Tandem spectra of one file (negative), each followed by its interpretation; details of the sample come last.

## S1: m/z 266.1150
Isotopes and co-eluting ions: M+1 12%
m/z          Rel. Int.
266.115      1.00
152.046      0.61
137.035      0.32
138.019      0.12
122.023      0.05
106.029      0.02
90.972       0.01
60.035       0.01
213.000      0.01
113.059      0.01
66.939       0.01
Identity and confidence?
Ranked ion formulas (unconfirmed): C12H16N3O4-, score 0.33. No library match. Eluted at 537 s.

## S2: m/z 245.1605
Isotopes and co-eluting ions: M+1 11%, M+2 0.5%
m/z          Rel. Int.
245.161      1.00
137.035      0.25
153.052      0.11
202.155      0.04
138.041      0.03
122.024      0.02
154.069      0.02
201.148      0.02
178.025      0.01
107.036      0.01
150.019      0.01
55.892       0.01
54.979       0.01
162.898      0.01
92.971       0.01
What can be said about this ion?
Neutral losses: HNCO to 202.155. Formula: undetermined. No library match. Eluted at 556 s.

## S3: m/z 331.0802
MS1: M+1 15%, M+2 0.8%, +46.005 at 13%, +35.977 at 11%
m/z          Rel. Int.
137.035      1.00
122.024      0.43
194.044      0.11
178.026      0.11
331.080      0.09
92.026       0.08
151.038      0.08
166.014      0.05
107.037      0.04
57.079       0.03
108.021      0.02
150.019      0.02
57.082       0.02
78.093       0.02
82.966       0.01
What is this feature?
Likely 1,3-bis(4-nitroanilino)urea, O=C(NNc1ccc([N+](=O)[O-])cc1)NNc1ccc([N+](=O)[O-])cc1 (C13H12N6O5, [M-H]-). Eluted at 562 s.
Peak assignments: m/z 92.026 C4H2N3-; m/z 107.037 C4H3N4-; m/z 122.024 C6H4NO2- (*c1ccc([N+](=O)[O-])cc1); m/z 166.014 C7H4NO4- loss of C6H7N5O; m/z 178.026 C7H4N3O3- (*C(=O)NNc1ccc([N+](=O)[O-])cc1); m/z 194.044 C7H6N4O3-•; m/z 331.080 C13H11N6O5- (precursor)
Candidates for C13H12N6O5 [M-H]-, with the chance of each: 72% 1,3-bis(4-nitroanilino)urea, O=C(NNc1ccc([N+](=O)[O-])cc1)NNc1ccc([N+](=O)[O-])cc1; 28% other

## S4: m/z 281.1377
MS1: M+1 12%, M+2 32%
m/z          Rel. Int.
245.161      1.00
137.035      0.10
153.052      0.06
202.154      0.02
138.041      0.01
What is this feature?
Neutral losses: HCl to 245.161. Formula: undetermined. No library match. Eluted at 552 s.

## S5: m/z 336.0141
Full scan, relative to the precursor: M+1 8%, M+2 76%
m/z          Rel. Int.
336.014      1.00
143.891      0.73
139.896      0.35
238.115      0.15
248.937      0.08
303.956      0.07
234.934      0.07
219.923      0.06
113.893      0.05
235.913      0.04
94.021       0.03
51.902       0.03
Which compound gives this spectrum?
Likely inorganic or metal-containing ion. Eluted at 571 s.

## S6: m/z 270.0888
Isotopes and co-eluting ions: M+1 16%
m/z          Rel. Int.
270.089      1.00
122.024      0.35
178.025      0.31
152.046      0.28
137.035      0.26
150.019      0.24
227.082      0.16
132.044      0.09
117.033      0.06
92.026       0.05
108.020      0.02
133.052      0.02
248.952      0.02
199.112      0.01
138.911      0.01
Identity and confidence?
Likely N'-(4-nitrophenyl)-2-phenylacetohydrazide, O=C(Cc1ccccc1)NNc1ccc([N+](=O)[O-])cc1 (C14H13N3O3, [M-H]-). Eluted at 590 s.
Peak assignments: m/z 92.026 C4H2N3- loss of C10H10O3; m/z 108.020 C4H2N3O- loss of C10H10O2; m/z 122.024 C6H4NO2- (*c1ccc([N+](=O)[O-])cc1); m/z 132.044 C8H6NO- (*NC(=O)Cc1ccccc1); m/z 150.019 C7H4NO3- loss of C7H8N2; m/z 152.046 C6H6N3O2- (*NNc1ccc([N+](=O)[O-])cc1); m/z 178.025 C7H4N3O3- (*C(=O)NNc1ccc([N+](=O)[O-])cc1); m/z 227.082 C13H11N2O2- loss of HNCO; m/z 270.089 C14H12N3O3- (precursor)
Candidates for C14H13N3O3 [M-H]-, with the chance of each: 74% N'-(4-nitrophenyl)-2-phenylacetohydrazide, O=C(Cc1ccccc1)NNc1ccc([N+](=O)[O-])cc1; 26% other

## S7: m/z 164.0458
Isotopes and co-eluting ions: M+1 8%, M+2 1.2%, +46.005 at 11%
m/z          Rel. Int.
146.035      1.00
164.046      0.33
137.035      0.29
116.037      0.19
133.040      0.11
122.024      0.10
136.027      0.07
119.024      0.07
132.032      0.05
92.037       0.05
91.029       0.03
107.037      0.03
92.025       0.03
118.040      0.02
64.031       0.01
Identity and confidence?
Tentative composition C7H6N3O2-. Eluted at 603 s.
Peak assignments: m/z 122.024 C6H4NO2- loss of CH2N2; m/z 146.035 C7H4N3O- loss of H2O; m/z 164.046 C7H6N3O2- (precursor)

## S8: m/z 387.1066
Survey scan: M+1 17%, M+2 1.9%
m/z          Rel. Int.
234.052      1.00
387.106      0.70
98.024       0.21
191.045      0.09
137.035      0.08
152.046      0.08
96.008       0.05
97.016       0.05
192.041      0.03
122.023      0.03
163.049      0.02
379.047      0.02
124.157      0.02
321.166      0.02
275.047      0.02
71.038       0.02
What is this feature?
Ranked ion formulas (unconfirmed): C14H20N4O7P-, score 0.26. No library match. Eluted at 517 s.

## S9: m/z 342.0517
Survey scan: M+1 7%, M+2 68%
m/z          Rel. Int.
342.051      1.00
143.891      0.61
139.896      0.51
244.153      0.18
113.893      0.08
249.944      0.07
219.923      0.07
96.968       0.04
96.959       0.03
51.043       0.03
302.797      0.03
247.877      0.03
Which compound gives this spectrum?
Likely inorganic or metal-containing ion. Eluted at 554 s.

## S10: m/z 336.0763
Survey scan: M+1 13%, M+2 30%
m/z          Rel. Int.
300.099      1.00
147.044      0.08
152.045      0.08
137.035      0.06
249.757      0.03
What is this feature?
Tentative composition C15H15ClN3O4-. Another ion of the same compound would help confirm this. Eluted at 508 s.

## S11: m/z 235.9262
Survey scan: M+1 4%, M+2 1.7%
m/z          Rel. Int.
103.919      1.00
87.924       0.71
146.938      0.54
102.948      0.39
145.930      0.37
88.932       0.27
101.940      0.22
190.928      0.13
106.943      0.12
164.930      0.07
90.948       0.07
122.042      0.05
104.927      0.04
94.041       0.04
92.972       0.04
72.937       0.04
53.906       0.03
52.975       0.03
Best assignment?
Likely inorganic or metal-containing ion. Eluted at 523 s.

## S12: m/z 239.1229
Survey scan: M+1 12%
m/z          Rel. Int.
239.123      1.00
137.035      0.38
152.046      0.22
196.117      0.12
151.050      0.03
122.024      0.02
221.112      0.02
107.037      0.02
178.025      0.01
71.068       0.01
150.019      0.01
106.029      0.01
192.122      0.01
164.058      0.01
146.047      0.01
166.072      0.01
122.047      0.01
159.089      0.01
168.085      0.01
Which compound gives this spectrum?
Neutral losses: HNCO to 196.117. Formula: undetermined. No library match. Eluted at 566 s.

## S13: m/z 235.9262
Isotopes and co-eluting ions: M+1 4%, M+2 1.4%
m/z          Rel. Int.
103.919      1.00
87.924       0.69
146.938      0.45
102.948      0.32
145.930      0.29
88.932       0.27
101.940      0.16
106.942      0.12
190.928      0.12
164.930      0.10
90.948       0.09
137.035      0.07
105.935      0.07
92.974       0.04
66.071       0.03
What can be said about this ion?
Likely inorganic or metal-containing ion. Eluted at 575 s.

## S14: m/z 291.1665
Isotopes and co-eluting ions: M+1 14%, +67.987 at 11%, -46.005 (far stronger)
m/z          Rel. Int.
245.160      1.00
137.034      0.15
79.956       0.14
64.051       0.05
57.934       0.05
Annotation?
Neutral losses: CH2O2 to 245.160. Ranked ion formulas (unconfirmed): C11H23N4O5-, score 0.22. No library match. Eluted at 552 s.

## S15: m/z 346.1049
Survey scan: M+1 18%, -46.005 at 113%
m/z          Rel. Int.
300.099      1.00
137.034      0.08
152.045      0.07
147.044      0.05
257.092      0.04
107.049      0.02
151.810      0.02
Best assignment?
Tentative composition C16H16N3O6-. This scan alone may not settle the call. Eluted at 506 s.

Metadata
Sample origin: Homo sapiens
Instrument: Thermo Q Exactive HF hybrid Orbitrap
Study design: Targeted LC-MS/MS of short chain fatty acids in stool from children at high risk of peanut allergy. Stool was sampled in infancy and again in mid-childhood, and children were grouped by whether they developed peanut allergy by mid-childhood.
Clinical group: no peanut allergy
Material: stool
Time: mid-childhood
Method: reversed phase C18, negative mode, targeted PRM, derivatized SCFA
Sample metadata: chromatography: Reversed phase; Acquity BEH C18 (150 x 2mm, 1.7um)
Title: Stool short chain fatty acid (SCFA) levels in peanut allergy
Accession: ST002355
